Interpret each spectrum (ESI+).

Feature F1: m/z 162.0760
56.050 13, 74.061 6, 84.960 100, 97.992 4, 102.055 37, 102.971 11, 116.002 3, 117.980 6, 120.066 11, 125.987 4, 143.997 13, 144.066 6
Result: C6H12NO4+; most likely C6H11NO4 as [M+H]+. No structure assigned. Much of the strong signal is not assigned to this ion. Eluted at 4.0 min.

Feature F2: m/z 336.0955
57.034 22 C3H5O+, 75.045 38 C3H7O2+, 81.034 6 C5H5O+, 85.029 6 C4H5O2+, 93.055 100 C3H9O3+, 98.985 28, 109.029 12 C6H5O2+, 110.032 4, 110.081 5, 127.039 15 C6H7O3+, 173.021 7, 191.001 38 C6H7O5S+, 209.012 22 C6H9O6S+, 215.751 16, 261.037 6, 262.040 9, 265.037 10, 319.069 9
Result: Tentatively O=S(=O)(O)CC1OC(OCC(O)CO)C(O)C(O)C1O or a related isomer (C9H18O10S, [M+NH4]+). Estimated probability 0.65. Eluted at 4.0 min.
Ranked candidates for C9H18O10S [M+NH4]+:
  O=S(=O)(O)CC1OC(OCC(O)CO)C(O)C(O)C1O, p=0.65
  O=S(=O)(O)CC1OC(OC(CO)CO)C(O)C(O)C1O, p=0.09
  none of these, p=0.26

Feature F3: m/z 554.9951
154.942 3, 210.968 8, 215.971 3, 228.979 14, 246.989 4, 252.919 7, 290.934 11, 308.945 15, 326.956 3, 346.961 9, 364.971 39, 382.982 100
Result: Likely inorganic or metal-containing ion. Estimated probability 0.80. Eluted at 4.0 min.

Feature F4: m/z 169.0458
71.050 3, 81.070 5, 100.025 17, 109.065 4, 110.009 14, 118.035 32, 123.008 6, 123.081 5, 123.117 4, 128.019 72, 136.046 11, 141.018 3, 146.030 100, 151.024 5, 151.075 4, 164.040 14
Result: Probably not a sample metabolite as such: magnesium adduct ion, MgC5H9N2O3+. A better scan would help confirm this. Estimated probability 0.83. Eluted at 4.0 min.

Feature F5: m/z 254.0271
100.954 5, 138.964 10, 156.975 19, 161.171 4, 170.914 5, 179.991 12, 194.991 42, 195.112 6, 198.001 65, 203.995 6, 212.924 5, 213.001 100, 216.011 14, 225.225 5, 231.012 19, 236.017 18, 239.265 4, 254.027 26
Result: Candidate ion formulas, none certain: C8H9NNaO7+ (score 0.71, explains 62%); C14H8NO2S+ (score 0.28, explains 52%). The first would be C8H9NO7 as [M+Na]+. Assuming C8H9NNaO7+: peaks explained: 236.017 C8H7NNaO6+, 216.011 C5H7NNaO7+, 213.001 C6H6NaO7+, 198.001 C5H5NNaO6+, 194.991 C6H4NaO6+, 179.991 C5H3NNaO5+, 156.975 C3H2NaO6+, 138.964 C3NaO5+. Precursor loses H2O to 236.017. Eluted at 4.0 min.

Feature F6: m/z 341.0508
115.037 100 C3H8NaO3+, 149.021 9, 207.063 3, 212.983 6, 230.993 34, 249.004 29 C6H10NaO7S+ (loss of C3H8O3), 281.018 6, 341.052 65 precursor
Result: [M+Na]+ of C9H18O10S; probably O=S(=O)(O)CC1OC(OCC(O)CO)C(O)C(O)C1O or a near isomer. Estimated probability 0.71. Eluted at 4.0 min.
Ranked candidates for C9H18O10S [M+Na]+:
  O=S(=O)(O)CC1OC(OCC(O)CO)C(O)C(O)C1O, p=0.71
  O=S(=O)(O)CC1OC(OC(CO)CO)C(O)C(O)C1O, p=0.13
  none of these, p=0.16

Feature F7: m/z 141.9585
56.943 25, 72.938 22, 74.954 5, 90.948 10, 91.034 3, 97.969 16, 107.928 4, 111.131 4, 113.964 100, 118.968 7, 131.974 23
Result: Likely inorganic or metal-containing ion. Estimated probability 0.80. Eluted at 4.0 min.

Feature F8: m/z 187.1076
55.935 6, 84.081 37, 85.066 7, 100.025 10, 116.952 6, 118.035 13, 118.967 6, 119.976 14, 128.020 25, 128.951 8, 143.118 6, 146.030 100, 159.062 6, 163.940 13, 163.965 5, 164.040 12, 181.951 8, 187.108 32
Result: Low-mass fragments fit 143.118 C7H15N2O+, 85.066 C5H9O+, 84.081 C5H10N+. Eluted at 4.0 min.

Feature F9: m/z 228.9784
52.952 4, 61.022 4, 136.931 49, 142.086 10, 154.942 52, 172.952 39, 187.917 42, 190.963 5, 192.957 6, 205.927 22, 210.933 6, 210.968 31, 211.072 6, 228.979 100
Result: Likely inorganic or metal-containing ion. Estimated probability 0.80. Eluted at 4.0 min.

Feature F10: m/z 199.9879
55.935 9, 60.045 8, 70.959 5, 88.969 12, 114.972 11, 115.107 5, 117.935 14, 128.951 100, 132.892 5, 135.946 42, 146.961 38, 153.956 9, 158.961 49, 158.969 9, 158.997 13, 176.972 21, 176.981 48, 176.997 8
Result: Likely inorganic or metal-containing ion. Estimated probability 0.80. Eluted at 4.0 min.

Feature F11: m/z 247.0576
75.045 4, 98.985 100 H4O4P+, 173.021 60 C3H10O6P+ (loss of C3H6O2), 228.979 7, 247.058 10 precursor
Result: [M+H]+ of C6H15O8P, probably glycero-3-phospho-(1'-glycerol), O=P(O)(OCC(O)CO)OCC(O)CO. Estimated probability 0.72. Eluted at 4.0 min.
Ranked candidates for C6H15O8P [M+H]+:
  glycero-3-phospho-(1'-glycerol), O=P(O)(OCC(O)CO)OCC(O)CO, p=0.72
  O=P(O)(OCC(O)CO)OC(CO)CO, p=0.04
  none of these, p=0.24

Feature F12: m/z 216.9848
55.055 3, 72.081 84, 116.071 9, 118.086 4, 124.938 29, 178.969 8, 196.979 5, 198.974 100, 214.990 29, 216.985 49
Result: Precursor loses H2O to 198.974. Eluted at 4.0 min.

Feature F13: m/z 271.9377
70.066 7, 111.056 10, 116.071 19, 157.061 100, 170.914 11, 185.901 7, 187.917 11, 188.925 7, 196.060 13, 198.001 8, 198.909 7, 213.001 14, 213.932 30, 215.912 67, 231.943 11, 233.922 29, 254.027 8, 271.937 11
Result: Likely inorganic or metal-containing ion. Estimated probability 0.80. Eluted at 4.0 min.

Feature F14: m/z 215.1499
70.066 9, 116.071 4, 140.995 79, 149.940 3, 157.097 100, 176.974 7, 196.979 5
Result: Low-mass fragments fit 157.097 C7H13N2O2+, 70.066 C4H8N+. Eluted at 4.0 min.

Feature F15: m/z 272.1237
70.066 9 C4H8N+, 111.055 14 C5H7N2O+, 116.071 28 C5H10NO2+, 139.050 7 C6H7N2O2+, 157.061 100 C6H9N2O3+, 170.914 5, 185.901 6, 187.916 6, 188.924 8, 194.990 5, 196.060 11, 198.001 6, 213.001 6, 213.932 15, 215.912 32, 233.922 14, 255.097 6, 272.123 14 precursor
Result: C11H18N3O5+; most likely C11H17N3O5 as [M+H]+. No structure assigned. Estimated probability 0.77. Eluted at 4.0 min.

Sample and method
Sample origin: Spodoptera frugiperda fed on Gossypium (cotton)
Acquired on: Q Exactive
Preparation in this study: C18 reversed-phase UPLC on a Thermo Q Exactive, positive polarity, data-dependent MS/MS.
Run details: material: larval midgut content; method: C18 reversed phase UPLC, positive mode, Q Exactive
Title: Massive Cotton pos gutcontent faeces
Accession: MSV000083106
